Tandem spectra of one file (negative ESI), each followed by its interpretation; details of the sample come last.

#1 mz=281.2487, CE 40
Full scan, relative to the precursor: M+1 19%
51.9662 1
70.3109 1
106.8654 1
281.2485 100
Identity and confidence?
Ion formula probably C18H33O2-. This scan alone may not settle the call. RT = 1.5 min

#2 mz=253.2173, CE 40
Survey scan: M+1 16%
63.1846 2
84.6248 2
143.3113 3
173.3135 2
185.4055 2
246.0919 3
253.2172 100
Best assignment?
Ion formula probably C16H29O2-. This scan alone may not settle the call. RT = 1.5 min

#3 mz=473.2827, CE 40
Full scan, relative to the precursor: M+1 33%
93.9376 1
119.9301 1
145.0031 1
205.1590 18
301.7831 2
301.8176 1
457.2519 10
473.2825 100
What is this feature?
Ion formula probably C28H42O4P-. This scan alone may not settle the call. (p = 0.83). RT = 1.5 min.
Ranked candidates for C28H43O4P [M-H]-: CC(C)(C)CC(C)(C)c1ccc(OP(=O)(O)Oc2ccc(C(C)(C)CC(C)(C)C)cc2)cc1, p=25%; bis(4-octylphenyl) hydrogen phosphate, CCCCCCCCc1ccc(OP(=O)(O)Oc2ccc(CCCCCCCC)cc2)cc1, p=7%; bis(2,4-ditert-butylphenyl) hydrogen phosphate, CC(C)(C)c1ccc(OP(=O)(O)Oc2ccc(C(C)(C)C)cc2C(C)(C)C)c(C(C)(C)C)c1, p=5%; bis(2,3-dibutylphenyl) hydrogen phosphate, CCCCc1cccc(OP(=O)(O)Oc2cccc(CCCC)c2CCCC)c1CCCC, p=4%; something else, p=59%
Fragment ions: m/z 205.1590 C14H21O-; m/z 457.2519 C27H38O4P- (CH4 lost); m/z 473.2825 C28H42O4P- (precursor)

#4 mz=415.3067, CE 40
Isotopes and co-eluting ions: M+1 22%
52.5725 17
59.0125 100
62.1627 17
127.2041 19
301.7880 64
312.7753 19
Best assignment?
Ion formula probably C23H43O6-. This scan alone may not settle the call. Much of the strong signal is not assigned to this ion. RT = 1.5 min

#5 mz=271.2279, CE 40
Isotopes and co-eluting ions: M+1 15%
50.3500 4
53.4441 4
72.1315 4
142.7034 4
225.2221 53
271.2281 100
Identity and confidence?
Composition C16H31O3-; not identified further. This scan alone may not settle the call. (p = 0.98). RT = 1.4 min.
Fragment ions: m/z 225.2221 C15H29O- (CH2O2 lost); m/z 271.2281 C16H31O3- (precursor)

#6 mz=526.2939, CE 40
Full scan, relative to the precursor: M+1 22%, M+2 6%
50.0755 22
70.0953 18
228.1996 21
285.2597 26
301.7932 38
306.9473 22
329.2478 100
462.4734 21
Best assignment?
Ion formula probably C27H45NO7P-. This scan alone may not settle the call. RT = 1.5 min

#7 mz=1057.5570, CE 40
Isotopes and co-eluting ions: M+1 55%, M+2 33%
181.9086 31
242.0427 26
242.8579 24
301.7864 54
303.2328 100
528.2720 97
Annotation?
Ion formula probably C52H87N2O16P2-. Another ion of the same compound would help confirm this. Much of the strong signal is not assigned to this ion. RT = 1.4 min

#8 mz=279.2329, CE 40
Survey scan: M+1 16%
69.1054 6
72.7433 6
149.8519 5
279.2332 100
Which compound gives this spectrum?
Ion formula probably C18H31O2-. This scan alone may not settle the call. RT = 1.5 min

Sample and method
Organism or sample type: Homo sapiens
Instrument: Thermo Q Exactive HF hybrid Orbitrap
Time: 4 days
Treatment: mock infection (DMEM only)
Material: A549 cells
Strain: A549
Study: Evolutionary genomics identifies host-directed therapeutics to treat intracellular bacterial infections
